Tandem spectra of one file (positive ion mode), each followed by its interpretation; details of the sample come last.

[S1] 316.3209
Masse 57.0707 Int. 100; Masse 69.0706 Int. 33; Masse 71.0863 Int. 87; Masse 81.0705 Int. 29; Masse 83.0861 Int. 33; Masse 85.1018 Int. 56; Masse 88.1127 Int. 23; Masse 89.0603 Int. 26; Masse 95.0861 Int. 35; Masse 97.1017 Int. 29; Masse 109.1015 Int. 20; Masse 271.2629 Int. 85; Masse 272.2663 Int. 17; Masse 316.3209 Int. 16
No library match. Formula: undetermined. Small ions: 109.1015 C8H13+, 97.1017 C7H13+, 95.0861 C7H11+, 89.0603 C4H9O2+, 88.1127 C5H14N+, 85.1018 C6H13+, 83.0861 C6H11+, 81.0705 C6H9+, 71.0863 C5H11+, 69.0706 C5H9+, 57.0707 C4H9+. Eluted at 50.8 min.

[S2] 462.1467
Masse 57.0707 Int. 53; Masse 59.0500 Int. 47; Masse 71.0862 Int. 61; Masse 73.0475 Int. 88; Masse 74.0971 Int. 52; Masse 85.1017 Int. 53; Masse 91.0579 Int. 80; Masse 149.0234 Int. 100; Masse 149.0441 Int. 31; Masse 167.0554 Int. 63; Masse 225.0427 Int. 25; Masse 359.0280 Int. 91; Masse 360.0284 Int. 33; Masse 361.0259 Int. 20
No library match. Formula: undetermined. Small ions: 85.1017 C6H13+, 74.0971 C4H12N+, 71.0862 C5H11+, 59.0500 C3H7O+, 57.0707 C4H9+. Eluted at 50.8 min.

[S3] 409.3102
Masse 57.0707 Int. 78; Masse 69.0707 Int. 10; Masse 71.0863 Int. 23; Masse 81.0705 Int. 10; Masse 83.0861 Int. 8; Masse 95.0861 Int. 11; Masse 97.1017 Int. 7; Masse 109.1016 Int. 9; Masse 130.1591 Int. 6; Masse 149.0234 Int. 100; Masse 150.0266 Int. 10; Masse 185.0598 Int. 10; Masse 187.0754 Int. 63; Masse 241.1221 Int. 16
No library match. Formula: undetermined. Small ions: 130.1591 C8H20N+, 109.1016 C8H13+, 97.1017 C7H13+, 95.0861 C7H11+, 83.0861 C6H11+, 81.0705 C6H9+, 71.0863 C5H11+, 69.0707 C5H9+, 57.0707 C4H9+. Eluted at 50.8 min.

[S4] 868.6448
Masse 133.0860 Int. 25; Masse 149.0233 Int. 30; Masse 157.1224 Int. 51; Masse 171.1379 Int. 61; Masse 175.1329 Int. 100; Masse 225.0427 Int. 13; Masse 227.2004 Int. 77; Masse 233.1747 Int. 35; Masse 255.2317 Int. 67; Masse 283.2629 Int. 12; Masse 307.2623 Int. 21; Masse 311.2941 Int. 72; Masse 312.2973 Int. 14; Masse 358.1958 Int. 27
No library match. Formula: undetermined. Eluted at 50.8 min.

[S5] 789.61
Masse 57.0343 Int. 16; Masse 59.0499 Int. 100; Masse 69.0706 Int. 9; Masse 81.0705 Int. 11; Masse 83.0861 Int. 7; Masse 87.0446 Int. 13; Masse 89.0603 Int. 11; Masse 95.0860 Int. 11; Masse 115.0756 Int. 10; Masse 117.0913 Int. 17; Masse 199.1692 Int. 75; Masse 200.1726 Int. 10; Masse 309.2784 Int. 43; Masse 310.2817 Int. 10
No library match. Formula: undetermined. Small ions: 117.0913 C6H13O2+, 115.0756 C6H11O2+, 95.0860 C7H11+, 89.0603 C4H9O2+, 87.0446 C4H7O2+, 83.0861 C6H11+, 81.0705 C6H9+, 69.0706 C5H9+, 59.0499 C3H7O+, 57.0343 C3H5O+. Eluted at 50.9 min.

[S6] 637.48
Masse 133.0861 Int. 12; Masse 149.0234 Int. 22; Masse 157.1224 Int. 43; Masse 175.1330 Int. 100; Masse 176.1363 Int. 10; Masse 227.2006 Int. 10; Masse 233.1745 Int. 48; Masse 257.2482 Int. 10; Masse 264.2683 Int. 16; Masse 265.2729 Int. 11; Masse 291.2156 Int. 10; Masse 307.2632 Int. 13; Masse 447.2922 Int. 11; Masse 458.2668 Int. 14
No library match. Formula: undetermined. Eluted at 50.9 min.

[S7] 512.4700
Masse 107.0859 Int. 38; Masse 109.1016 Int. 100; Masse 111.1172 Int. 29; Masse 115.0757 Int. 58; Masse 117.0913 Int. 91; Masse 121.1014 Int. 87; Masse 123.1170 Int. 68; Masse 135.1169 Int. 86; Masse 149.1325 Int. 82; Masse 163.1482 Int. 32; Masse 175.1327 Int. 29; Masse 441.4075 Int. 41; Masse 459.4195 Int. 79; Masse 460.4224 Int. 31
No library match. Formula: undetermined. Small ions: 163.1482 C12H19+, 149.1325 C11H17+, 135.1169 C10H15+, 123.1170 C9H15+, 121.1014 C9H13+, 117.0913 C6H13O2+, 115.0757 C6H11O2+, 111.1172 C8H15+, 109.1016 C8H13+, 107.0859 C8H11+. Eluted at 50.9 min.

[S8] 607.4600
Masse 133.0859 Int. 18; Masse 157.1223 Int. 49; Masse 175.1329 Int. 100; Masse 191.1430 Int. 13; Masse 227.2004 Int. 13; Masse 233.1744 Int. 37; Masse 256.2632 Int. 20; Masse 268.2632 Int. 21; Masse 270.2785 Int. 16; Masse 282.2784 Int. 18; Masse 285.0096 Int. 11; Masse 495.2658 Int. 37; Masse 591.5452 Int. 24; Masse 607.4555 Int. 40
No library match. Formula: undetermined. Eluted at 50.9 min.

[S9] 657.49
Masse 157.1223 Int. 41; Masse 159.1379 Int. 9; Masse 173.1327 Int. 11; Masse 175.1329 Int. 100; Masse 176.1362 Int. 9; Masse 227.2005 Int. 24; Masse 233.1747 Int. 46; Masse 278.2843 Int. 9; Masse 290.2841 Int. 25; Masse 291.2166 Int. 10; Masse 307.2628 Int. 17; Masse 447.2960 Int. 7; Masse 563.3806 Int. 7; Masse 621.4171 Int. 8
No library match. Formula: undetermined. Small ions: 173.1327 C13H17+. Eluted at 51.0 min.

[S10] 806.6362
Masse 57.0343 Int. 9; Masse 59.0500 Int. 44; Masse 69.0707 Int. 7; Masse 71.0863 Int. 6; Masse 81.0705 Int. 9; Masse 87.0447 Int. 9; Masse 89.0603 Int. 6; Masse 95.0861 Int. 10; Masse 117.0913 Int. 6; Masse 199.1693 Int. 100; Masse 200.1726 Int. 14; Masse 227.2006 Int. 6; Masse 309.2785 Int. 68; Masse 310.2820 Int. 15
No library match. Formula: undetermined. Small ions: 117.0913 C6H13O2+, 95.0861 C7H11+, 89.0603 C4H9O2+, 87.0447 C4H7O2+, 81.0705 C6H9+, 71.0863 C5H11+, 69.0707 C5H9+, 59.0500 C3H7O+, 57.0343 C3H5O+. Eluted at 51.0 min.

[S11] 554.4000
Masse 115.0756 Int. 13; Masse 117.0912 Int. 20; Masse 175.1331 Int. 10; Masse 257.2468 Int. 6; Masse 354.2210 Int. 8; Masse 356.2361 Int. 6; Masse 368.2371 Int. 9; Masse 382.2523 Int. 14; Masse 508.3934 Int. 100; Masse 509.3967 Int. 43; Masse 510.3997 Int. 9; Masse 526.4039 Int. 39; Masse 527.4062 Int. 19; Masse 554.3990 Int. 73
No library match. Formula: undetermined. Small ions: 117.0912 C6H13O2+, 115.0756 C6H11O2+. Eluted at 51.0 min.

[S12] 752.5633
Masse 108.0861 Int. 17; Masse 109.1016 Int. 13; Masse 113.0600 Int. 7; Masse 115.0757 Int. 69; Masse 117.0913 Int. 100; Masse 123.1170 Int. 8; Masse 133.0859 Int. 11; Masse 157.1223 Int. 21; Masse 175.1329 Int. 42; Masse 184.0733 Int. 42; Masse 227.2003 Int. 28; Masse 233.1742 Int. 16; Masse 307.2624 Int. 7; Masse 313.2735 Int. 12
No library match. Formula: undetermined. Small ions: 123.1170 C9H15+, 117.0913 C6H13O2+, 115.0757 C6H11O2+, 113.0600 C6H9O2+, 109.1016 C8H13+. Eluted at 51.0 min.

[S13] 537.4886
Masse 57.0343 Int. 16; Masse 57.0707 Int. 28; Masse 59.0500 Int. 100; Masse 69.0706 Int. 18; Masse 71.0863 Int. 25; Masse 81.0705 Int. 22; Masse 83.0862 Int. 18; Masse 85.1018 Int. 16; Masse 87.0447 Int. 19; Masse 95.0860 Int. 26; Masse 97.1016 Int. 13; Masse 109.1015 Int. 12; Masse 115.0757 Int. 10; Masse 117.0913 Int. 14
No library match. Formula: undetermined. Small ions: 117.0913 C6H13O2+, 115.0757 C6H11O2+, 109.1015 C8H13+, 97.1016 C7H13+, 95.0860 C7H11+, 87.0447 C4H7O2+, 85.1018 C6H13+, 83.0862 C6H11+, 81.0705 C6H9+, 71.0863 C5H11+, 69.0706 C5H9+, 59.0500 C3H7O+, 57.0707 C4H9+, 57.0343 C3H5O+. Eluted at 51.1 min.

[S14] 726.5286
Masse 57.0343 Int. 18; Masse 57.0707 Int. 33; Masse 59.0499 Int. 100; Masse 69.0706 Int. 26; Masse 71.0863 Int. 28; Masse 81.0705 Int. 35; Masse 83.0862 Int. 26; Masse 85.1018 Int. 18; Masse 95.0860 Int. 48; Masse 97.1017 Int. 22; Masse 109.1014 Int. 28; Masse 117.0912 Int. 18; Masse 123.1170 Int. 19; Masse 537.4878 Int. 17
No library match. Formula: undetermined. Small ions: 123.1170 C9H15+, 117.0912 C6H13O2+, 109.1014 C8H13+, 97.1017 C7H13+, 95.0860 C7H11+, 85.1018 C6H13+, 83.0862 C6H11+, 81.0705 C6H9+, 71.0863 C5H11+, 69.0706 C5H9+, 59.0499 C3H7O+, 57.0707 C4H9+, 57.0343 C3H5O+. Eluted at 51.1 min.

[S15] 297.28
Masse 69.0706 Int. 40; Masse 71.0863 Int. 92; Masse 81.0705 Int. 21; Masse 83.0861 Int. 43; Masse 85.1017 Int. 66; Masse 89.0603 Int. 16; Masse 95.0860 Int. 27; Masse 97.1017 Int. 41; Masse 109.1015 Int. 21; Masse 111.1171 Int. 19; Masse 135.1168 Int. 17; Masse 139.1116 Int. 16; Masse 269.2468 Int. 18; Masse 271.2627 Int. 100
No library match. Formula: undetermined. Small ions: 111.1171 C8H15+, 109.1015 C8H13+, 97.1017 C7H13+, 95.0860 C7H11+, 89.0603 C4H9O2+, 85.1017 C6H13+, 83.0861 C6H11+, 81.0705 C6H9+, 71.0863 C5H11+, 69.0706 C5H9+. Eluted at 51.1 min.

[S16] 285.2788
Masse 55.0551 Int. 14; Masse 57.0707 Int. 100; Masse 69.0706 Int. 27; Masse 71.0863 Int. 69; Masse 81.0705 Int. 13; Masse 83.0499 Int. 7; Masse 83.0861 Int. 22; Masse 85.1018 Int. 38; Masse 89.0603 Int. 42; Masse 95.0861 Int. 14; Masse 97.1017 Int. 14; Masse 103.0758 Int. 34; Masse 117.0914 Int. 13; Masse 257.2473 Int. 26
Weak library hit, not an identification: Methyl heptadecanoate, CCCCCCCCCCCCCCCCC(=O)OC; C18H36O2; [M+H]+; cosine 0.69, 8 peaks. Formula: undetermined. Small ions: 117.0914 C6H13O2+, 103.0758 C5H11O2+, 97.1017 C7H13+, 89.0603 C4H9O2+, 85.1018 C6H13+, 83.0861 C6H11+, 83.0499 C5H7O+, 81.0705 C6H9+, 71.0863 C5H11+, 69.0706 C5H9+, 57.0707 C4H9+, 55.0551 C4H7+. Eluted at 51.1 min.

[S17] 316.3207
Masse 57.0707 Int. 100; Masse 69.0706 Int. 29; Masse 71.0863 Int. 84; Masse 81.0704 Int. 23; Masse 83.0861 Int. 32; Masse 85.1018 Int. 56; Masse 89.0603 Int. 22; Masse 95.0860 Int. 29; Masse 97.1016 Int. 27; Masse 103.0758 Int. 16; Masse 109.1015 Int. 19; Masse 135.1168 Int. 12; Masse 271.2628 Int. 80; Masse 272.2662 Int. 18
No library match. Formula: undetermined. Small ions: 109.1015 C8H13+, 103.0758 C5H11O2+, 97.1016 C7H13+, 95.0860 C7H11+, 89.0603 C4H9O2+, 85.1018 C6H13+, 83.0861 C6H11+, 81.0704 C6H9+, 71.0863 C5H11+, 69.0706 C5H9+, 57.0707 C4H9+. Eluted at 51.1 min.

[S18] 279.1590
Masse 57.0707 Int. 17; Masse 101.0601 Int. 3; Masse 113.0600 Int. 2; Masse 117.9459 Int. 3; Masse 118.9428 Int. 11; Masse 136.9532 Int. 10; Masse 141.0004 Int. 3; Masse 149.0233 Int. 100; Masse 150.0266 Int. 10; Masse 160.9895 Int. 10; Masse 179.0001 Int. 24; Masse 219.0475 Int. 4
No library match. Formula: undetermined. Small ions: 57.0707 C4H9+. Eluted at 51.1 min.

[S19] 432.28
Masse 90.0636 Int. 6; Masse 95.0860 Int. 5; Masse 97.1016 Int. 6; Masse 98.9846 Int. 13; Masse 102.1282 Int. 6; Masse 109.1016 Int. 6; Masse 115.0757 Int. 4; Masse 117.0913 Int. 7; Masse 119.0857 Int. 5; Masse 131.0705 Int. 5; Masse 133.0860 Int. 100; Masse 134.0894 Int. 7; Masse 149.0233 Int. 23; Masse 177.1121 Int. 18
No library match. Formula: undetermined. Small ions: 117.0913 C6H13O2+, 109.1016 C8H13+, 102.1282 C6H16N+, 97.1016 C7H13+, 95.0860 C7H11+. Eluted at 51.1 min.

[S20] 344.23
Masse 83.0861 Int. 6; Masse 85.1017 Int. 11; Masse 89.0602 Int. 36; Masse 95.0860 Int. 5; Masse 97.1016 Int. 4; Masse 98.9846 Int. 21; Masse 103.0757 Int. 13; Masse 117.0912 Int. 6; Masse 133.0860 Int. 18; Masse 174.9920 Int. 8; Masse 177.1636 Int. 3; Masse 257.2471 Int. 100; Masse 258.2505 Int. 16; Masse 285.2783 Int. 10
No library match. Formula: undetermined. Small ions: 103.0757 C5H11O2+, 89.0602 C4H9O2+, 85.1017 C6H13+, 83.0861 C6H11+. Eluted at 51.2 min.

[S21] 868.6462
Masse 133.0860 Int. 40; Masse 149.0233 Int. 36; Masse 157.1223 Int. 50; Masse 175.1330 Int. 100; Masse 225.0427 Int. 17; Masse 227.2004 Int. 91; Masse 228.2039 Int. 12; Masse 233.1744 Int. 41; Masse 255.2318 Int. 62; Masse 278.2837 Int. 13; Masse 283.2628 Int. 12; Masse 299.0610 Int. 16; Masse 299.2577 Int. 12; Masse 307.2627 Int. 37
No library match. Formula: undetermined. Eluted at 51.2 min.

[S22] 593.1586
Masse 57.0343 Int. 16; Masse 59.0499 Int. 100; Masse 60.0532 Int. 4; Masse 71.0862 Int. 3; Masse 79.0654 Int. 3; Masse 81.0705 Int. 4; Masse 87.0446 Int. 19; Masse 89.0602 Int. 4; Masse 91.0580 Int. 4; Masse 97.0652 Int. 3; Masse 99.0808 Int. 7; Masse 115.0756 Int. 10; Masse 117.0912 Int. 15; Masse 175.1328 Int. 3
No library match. Formula: undetermined. Small ions: 115.0756 C6H11O2+, 99.0808 C6H11O+, 87.0446 C4H7O2+, 59.0499 C3H7O+, 57.0343 C3H5O+. Eluted at 51.2 min.

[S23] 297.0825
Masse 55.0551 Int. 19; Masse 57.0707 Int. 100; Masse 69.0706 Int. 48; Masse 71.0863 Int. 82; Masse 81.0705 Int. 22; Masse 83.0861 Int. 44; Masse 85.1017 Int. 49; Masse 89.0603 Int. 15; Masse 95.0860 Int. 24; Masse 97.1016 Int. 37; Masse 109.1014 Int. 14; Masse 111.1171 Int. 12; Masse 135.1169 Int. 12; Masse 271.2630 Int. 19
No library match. Formula: undetermined. Small ions: 95.0860 C7H11+, 89.0603 C4H9O2+, 85.1017 C6H13+, 83.0861 C6H11+, 81.0705 C6H9+, 71.0863 C5H11+, 69.0706 C5H9+, 57.0707 C4H9+, 55.0551 C4H7+. Eluted at 51.2 min.

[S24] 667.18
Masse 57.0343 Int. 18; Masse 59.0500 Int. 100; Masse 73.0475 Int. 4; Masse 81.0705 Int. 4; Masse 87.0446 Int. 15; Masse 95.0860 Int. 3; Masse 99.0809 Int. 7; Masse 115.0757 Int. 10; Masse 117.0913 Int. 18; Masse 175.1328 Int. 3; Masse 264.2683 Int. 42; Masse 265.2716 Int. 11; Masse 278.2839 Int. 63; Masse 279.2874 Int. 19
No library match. Formula: undetermined. Small ions: 117.0913 C6H13O2+, 115.0757 C6H11O2+, 99.0809 C6H11O+, 87.0446 C4H7O2+, 59.0500 C3H7O+, 57.0343 C3H5O+. Eluted at 51.2 min.

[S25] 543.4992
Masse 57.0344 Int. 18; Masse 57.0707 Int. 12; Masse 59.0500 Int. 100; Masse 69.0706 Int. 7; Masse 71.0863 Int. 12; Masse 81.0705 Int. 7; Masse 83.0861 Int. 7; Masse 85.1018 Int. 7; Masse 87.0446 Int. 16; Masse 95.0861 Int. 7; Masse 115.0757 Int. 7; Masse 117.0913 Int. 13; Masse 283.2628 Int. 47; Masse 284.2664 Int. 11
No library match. Formula: undetermined. Small ions: 117.0913 C6H13O2+, 115.0757 C6H11O2+, 95.0861 C7H11+, 87.0446 C4H7O2+, 85.1018 C6H13+, 83.0861 C6H11+, 81.0705 C6H9+, 71.0863 C5H11+, 69.0706 C5H9+, 59.0500 C3H7O+, 57.0707 C4H9+, 57.0344 C3H5O+. Eluted at 51.2 min.

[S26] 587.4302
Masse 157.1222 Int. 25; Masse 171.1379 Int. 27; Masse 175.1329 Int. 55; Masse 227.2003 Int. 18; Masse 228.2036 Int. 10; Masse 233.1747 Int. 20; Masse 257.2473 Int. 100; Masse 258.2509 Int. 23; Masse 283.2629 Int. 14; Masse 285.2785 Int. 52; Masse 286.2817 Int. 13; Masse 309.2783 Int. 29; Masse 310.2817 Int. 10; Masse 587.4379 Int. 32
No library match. Formula: undetermined. Eluted at 51.2 min.

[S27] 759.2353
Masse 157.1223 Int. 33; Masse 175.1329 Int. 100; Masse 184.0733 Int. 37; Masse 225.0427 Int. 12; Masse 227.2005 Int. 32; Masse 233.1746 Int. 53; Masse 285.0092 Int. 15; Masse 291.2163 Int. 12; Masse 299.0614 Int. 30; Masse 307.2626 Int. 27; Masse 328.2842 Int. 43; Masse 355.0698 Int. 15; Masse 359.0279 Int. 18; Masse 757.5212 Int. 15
Likely siloxane background ion. A better scan would help confirm this. Estimated probability 0.93. Eluted at 51.2 min.

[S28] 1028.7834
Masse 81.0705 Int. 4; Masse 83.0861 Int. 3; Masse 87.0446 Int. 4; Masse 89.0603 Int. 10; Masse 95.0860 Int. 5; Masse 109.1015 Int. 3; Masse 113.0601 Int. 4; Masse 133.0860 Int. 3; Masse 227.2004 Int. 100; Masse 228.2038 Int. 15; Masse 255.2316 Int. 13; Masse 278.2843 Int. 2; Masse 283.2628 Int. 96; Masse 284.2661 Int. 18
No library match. Formula: undetermined. Small ions: 95.0860 C7H11+, 89.0603 C4H9O2+. Eluted at 51.2 min.

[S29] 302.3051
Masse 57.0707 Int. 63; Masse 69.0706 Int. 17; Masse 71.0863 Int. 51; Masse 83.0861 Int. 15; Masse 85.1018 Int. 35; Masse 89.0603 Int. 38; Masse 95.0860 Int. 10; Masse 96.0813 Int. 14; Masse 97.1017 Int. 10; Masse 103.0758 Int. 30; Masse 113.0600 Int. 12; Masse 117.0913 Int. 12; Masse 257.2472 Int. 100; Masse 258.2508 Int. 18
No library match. Formula: undetermined. Small ions: 117.0913 C6H13O2+, 103.0758 C5H11O2+, 97.1017 C7H13+, 96.0813 C6H10N+, 95.0860 C7H11+, 89.0603 C4H9O2+, 85.1018 C6H13+, 83.0861 C6H11+, 71.0863 C5H11+, 69.0706 C5H9+, 57.0707 C4H9+. Eluted at 51.3 min.

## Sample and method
Source: Theonella swinhoei
Acquired on: Q Exactive
Study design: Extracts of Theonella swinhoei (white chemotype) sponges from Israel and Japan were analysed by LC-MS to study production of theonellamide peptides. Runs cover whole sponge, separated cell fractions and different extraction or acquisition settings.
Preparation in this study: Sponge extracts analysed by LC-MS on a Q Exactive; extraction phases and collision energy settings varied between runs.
Project: Theonella swinhoei (white chemotype)
